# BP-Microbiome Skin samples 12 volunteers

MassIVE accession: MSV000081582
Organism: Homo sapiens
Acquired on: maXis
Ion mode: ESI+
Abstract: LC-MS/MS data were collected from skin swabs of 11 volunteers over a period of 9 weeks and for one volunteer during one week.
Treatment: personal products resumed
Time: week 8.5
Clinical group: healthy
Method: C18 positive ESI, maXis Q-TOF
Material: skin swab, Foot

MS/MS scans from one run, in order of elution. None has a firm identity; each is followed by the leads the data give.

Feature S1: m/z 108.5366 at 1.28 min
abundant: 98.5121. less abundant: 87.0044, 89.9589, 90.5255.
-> Reads as inorganic or metal-containing ion. A better scan would help confirm this. Confidence 0.78.

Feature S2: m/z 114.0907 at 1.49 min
abundant: 114.0905 [C6H12NO+ precursor]. less abundant: 84.0500, 96.0801 [C6H10N+ (H2O lost)].
-> Ion C6H12NO+, likely [M+H]+ of C6H11NO; structure open. A better scan would help confirm this. Confidence 0.81.

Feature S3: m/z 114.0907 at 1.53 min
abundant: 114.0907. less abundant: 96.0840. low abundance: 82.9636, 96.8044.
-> Composition C6H12NO+; not identified further. A better scan would help confirm this.
